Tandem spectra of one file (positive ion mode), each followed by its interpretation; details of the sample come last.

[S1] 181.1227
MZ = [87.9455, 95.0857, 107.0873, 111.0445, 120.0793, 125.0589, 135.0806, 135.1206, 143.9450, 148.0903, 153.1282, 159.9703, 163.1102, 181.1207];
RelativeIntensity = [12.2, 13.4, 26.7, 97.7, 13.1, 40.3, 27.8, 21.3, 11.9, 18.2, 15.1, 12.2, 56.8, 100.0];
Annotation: Mass differences fit CO to 153.1282, C2H6O to 135.0806, C4H8 to 125.0589. Fragments with one fitting formula: 135.0806 C9H11O+, 111.0445 C6H7O2+, 95.0857 C7H11+. Eluted at 6.7 min.

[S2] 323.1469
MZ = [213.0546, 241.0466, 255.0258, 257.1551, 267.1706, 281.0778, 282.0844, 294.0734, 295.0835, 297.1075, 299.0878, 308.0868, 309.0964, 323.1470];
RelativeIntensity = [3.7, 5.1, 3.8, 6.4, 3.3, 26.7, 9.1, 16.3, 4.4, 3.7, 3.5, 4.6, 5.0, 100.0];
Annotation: Not annotated. Eluted at 6.7 min.

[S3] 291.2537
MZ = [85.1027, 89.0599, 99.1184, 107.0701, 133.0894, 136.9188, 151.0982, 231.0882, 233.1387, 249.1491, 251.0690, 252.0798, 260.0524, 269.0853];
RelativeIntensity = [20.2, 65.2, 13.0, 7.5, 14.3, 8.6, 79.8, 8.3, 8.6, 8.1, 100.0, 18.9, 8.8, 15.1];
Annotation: C16H35O4+; most likely C16H34O4 as [M+H]+. No structure assigned. Much of the strong signal is not assigned to this ion. Eluted at 6.7 min.

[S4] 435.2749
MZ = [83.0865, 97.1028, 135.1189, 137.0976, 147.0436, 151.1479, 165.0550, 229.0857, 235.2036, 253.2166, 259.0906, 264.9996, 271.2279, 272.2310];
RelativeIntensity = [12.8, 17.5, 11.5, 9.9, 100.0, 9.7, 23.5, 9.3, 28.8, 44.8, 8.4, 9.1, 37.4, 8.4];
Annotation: Best ion formula, uncertain: C25H39O6+. Estimated probability 0.89. Eluted at 6.5 min.
Assigned peaks: 271.2279 = C16H31O3+; 253.2166 = C16H29O2+; 229.0857 = C14H13O3+; 165.0550 = C9H9O3+; 151.1479 = C11H19+; 147.0436 = C9H7O2+; 83.0865 = C6H11+

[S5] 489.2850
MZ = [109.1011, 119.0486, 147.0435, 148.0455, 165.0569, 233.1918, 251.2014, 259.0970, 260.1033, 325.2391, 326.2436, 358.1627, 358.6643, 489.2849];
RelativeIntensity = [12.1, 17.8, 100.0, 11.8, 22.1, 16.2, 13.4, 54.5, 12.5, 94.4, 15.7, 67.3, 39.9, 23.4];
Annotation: Best ion formula, uncertain: C28H41O7+. A better scan would help confirm this. Eluted at 6.3 min.

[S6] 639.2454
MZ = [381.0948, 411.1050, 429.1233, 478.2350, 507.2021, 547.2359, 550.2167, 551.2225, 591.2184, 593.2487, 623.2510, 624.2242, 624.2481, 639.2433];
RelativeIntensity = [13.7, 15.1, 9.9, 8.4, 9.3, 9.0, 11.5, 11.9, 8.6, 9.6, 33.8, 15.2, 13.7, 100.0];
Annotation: Best ion formula, uncertain: C35H35N4O8+. A better scan would help confirm this. Eluted at 6.5 min.

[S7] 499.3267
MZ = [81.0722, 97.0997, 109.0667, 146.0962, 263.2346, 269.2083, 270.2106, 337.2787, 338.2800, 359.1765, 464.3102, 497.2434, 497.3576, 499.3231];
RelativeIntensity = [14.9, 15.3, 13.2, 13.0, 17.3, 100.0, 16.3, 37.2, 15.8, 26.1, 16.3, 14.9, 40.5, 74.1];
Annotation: Fragments with one fitting formula: 146.0962 C10H12N+. Eluted at 6.6 min.

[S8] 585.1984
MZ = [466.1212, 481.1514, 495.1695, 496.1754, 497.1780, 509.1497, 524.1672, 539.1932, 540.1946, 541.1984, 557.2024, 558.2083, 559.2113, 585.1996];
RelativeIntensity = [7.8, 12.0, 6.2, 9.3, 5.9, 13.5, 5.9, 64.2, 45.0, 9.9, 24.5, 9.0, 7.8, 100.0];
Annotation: Mass differences fit CO to 557.2024, CH2O2 to 539.1932. Eluted at 6.7 min.

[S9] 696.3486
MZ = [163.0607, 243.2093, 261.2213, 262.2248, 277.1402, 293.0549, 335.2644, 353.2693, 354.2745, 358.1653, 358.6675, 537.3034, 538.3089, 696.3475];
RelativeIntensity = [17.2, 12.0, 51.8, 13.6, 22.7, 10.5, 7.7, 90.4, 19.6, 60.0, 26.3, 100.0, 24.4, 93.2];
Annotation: No confident match or formula. Eluted at 6.3 min.

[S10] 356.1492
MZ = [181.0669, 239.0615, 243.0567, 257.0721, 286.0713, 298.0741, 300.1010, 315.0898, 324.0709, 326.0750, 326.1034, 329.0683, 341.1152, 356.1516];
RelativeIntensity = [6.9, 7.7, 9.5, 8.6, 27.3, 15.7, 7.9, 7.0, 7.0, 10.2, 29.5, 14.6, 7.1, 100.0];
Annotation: [M+H]+ of C20H21NO5; best candidate, uncertain: repirinast, Cc1ccc2c([nH]c(=O)c3c(=O)cc(C(=O)OCCC(C)C)oc32)c1C. Eluted at 6.5 min.

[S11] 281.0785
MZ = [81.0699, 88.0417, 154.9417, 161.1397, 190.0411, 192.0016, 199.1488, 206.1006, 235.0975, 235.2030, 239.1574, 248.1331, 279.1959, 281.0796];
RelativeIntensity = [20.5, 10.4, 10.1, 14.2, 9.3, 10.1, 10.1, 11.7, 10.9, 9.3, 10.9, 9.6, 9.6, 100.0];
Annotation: Best ion formula, uncertain: C15H14NaO4+. A better scan would help confirm this. Eluted at 6.3 min.

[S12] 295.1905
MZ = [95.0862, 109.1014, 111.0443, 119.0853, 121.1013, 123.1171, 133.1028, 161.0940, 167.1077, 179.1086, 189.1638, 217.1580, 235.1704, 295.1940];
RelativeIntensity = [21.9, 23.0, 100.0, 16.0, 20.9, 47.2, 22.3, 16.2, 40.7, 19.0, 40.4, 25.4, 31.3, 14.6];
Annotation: C17H27O4+; most likely C17H26O4 as [M+H]+. No structure assigned. Estimated probability 0.84. Eluted at 6.2 min.
Assigned peaks: 295.1940 = C17H27O4+ (precursor); 235.1704 = C15H23O2+ (C2H4O2 lost); 217.1580 = C15H21O+ (C2H6O3 lost); 189.1638 = C14H21+; 167.1077 = C10H15O2+; 123.1171 = C9H15+; 121.1013 = C9H13+; 119.0853 = C9H11+; 111.0443 = C6H7O2+; 109.1014 = C8H13+; 95.0862 = C7H11+

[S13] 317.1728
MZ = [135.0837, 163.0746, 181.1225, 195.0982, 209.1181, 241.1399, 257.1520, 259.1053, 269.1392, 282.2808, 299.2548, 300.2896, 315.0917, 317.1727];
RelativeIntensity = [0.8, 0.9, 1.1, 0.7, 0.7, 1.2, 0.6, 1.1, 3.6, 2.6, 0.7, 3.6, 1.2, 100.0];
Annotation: Composition C17H26NaO4+; not identified further. Another ion of the same compound would help confirm this. Eluted at 6.2 min.

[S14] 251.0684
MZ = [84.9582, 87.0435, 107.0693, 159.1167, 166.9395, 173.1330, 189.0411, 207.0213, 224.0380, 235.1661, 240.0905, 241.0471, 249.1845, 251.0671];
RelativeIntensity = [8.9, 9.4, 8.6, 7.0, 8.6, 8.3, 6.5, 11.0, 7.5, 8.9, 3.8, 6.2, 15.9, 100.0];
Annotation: Composition C14H12NaO3+; not identified further. Another ion of the same compound would help confirm this. Eluted at 6.3 min.

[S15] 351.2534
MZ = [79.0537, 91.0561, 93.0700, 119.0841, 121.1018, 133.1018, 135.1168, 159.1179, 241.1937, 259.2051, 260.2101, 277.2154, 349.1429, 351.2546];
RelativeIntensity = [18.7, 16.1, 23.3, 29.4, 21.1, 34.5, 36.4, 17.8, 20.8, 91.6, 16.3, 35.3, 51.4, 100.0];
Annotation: C21H35O4+; most likely C21H34O4 as [M+H]+. No structure assigned. Estimated probability 0.83. Eluted at 6.1 min.
Assigned peaks: 351.2546 = C21H35O4+ (precursor); 277.2154 = C18H29O2+ (C3H6O2 lost); 259.2051 = C18H27O+ (C3H8O3 lost); 159.1179 = C12H15+; 135.1168 = C10H15+; 133.1018 = C10H13+; 121.1018 = C9H13+; 93.0700 = C7H9+; 79.0537 = C6H7+

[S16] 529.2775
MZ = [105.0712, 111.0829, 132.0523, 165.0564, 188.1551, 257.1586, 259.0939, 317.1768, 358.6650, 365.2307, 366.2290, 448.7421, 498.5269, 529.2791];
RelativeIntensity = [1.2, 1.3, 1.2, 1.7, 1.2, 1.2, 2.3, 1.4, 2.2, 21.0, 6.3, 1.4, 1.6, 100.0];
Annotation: Best ion formula, uncertain: C28H42NaO8+. A better scan would help confirm this. Estimated probability 0.80. Eluted at 6.3 min.
Possible structures for C28H42O8 [M+Na]+ (probability): 0.14 C=C1CC2OC3C4C(CC(C)C(OC(=O)CCC)C24)C(C)COC3(C)C(OC(C)=O)CC1OC(C)=O; 0.06 klyxumollin A, C=C1C(OC(C)=O)C(OC(C)=O)C(C(C)C)C2C1C1CC(C)C(=O)CCC(C)(OC(=O)CCC)C2O1; 0.80 other
Assigned peaks: 529.2791 = C28H42NaO8+ (precursor); 365.2307 = C19H34NaO5+; 259.0939 = C13H16NaO4+

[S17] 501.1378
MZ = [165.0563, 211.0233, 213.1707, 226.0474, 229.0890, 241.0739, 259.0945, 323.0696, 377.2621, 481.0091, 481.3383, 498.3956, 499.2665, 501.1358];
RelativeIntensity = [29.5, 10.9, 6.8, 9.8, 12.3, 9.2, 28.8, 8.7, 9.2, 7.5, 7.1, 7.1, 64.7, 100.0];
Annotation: Best ion formula, uncertain: C23H26NaO11+. Eluted at 6.5 min.

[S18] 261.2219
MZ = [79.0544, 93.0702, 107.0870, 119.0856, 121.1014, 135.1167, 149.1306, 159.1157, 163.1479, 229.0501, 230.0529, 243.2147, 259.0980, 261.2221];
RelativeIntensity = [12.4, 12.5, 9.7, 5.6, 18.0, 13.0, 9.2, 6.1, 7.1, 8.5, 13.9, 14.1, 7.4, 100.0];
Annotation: Composition C18H29O+; not identified further. May be an in-source fragment. Eluted at 6.2 min.

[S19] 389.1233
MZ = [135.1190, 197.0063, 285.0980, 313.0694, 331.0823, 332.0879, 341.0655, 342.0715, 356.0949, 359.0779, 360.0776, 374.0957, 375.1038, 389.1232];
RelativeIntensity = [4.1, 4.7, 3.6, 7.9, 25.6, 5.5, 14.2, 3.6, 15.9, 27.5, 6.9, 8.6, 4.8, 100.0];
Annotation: C20H21O8+; most likely C20H20O8 as [M+H]+. No structure assigned. Likely class: Flavonoids. Estimated probability 0.83. Eluted at 6.5 min.
Assigned peaks: 389.1232 = C20H21O8+ (precursor); 359.0779 = C18H15O8+ (C2H6 lost); 341.0655 = C18H13O7+ (C2H8O lost); 331.0823 = C17H15O7+ (C3H6O lost); 285.0980 = C13H17O7+

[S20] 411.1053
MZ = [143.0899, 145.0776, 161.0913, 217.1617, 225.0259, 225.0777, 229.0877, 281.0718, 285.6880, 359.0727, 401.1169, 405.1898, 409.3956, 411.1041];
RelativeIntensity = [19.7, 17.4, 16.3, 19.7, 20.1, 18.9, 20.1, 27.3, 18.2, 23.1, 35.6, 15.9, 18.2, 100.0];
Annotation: Composition C20H20NaO8+; not identified further. Another ion of the same compound would help confirm this. Much of the strong signal is not assigned to this ion. Eluted at 6.5 min.

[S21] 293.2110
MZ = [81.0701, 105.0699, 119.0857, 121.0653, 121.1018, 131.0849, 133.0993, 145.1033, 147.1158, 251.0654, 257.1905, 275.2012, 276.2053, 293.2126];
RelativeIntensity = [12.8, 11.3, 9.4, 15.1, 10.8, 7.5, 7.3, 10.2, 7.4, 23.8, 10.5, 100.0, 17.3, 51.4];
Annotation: C18H29O3+; most likely C18H28O3 as [M+H]+. No structure assigned. Estimated probability 0.70. Eluted at 6.4 min.
Assigned peaks: 293.2126 = C18H29O3+ (precursor); 275.2012 = C18H27O2+ (H2O lost); 257.1905 = C18H25O+ (2 H2O lost); 131.0849 = C10H11+; 121.1018 = C9H13+; 121.0653 = C8H9O+; 119.0857 = C9H11+; 105.0699 = C8H9+; 81.0701 = C6H9+

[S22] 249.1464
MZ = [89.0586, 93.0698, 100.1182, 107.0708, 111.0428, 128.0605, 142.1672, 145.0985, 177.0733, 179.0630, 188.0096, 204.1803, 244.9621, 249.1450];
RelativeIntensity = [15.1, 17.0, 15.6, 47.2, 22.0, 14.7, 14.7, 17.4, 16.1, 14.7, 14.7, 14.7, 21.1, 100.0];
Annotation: Composition C13H22NaO3+; not identified further. Another ion of the same compound would help confirm this. Eluted at 6.7 min.

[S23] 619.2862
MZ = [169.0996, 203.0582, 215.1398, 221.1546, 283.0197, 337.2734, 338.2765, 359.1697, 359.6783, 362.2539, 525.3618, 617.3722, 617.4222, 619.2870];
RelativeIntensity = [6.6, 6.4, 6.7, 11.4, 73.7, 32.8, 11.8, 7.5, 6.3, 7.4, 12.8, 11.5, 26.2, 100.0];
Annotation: Likely the lipid LPI 18:2 (C27H49O12P, [M+Na]+). Estimated probability 0.75. Eluted at 6.6 min.
Assigned peaks: 619.2870 = C27H49NaO12P+ (precursor); 359.1697 = C17H27O8+; 337.2734 = C21H37O3+; 283.0197 = C6H13NaO9P+; 221.1546 = C14H21O2+

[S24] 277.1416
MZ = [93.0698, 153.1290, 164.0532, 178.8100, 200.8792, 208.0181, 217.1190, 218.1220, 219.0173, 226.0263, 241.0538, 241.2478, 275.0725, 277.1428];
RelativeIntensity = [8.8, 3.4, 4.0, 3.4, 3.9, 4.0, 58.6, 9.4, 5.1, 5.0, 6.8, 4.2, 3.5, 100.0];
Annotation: Best ion formula, uncertain: C14H22NaO4+. Eluted at 6.1 min.

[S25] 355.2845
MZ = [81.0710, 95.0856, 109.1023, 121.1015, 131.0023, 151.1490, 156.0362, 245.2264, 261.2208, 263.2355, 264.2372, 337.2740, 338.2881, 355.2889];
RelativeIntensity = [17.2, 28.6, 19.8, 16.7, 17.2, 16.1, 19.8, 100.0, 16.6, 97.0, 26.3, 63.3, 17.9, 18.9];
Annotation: Likely the lipid MG 18:2 (C21H38O4, [M+H]+). Eluted at 6.6 min.

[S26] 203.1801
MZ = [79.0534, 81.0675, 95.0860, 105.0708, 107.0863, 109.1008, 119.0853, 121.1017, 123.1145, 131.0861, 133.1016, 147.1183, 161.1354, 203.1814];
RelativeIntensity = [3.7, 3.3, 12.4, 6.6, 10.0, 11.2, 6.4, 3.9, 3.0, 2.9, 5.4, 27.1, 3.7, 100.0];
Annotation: Mass differences fit C4H8 to 147.1183. Fragments with one fitting formula: 133.1016 C10H13+, 131.0861 C10H11+, 121.1017 C9H13+, 119.0853 C9H11+, 109.1008 C8H13+, 95.0860 C7H11+. Eluted at 6.7 min.

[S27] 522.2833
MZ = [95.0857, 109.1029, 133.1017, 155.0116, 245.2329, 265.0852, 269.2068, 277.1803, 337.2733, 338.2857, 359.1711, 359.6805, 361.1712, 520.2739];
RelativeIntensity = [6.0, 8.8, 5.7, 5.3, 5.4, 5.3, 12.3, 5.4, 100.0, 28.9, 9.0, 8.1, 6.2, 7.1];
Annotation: Best ion formula, uncertain: C24H45NO9P+. Likely class: Glycerophospholipids. Estimated probability 0.82. Eluted at 6.8 min.
Assigned peaks: 337.2733 = C21H37O3+; 277.1803 = C17H25O3+; 265.0852 = C17H13O3+; 133.1017 = C10H13+; 95.0857 = C7H11+

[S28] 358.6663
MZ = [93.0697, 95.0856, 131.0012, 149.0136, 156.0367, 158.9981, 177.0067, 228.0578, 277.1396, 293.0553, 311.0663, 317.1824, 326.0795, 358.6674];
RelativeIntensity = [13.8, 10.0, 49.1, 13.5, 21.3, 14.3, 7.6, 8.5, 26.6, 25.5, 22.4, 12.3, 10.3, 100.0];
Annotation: Fragments with one fitting formula: 95.0856 C7H11+, 93.0697 C7H9+. Eluted at 6.3 min.

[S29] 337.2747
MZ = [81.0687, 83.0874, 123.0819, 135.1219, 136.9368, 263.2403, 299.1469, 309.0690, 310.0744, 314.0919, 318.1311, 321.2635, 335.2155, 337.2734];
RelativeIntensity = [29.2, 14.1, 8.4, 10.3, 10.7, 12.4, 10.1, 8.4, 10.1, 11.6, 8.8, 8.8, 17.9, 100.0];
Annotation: Best ion formula, uncertain: C21H37O3+. A better scan would help confirm this. Eluted at 6.6 min.

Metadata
Organism or sample type: Citrus sinensis
MS platform: maXis 4G
Preparation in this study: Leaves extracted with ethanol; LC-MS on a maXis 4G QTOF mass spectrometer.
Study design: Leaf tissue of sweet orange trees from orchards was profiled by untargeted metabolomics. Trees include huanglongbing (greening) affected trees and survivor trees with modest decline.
Sample: method: maXis 4G LC-MS; extract: ethanol; material: leaf
Dataset: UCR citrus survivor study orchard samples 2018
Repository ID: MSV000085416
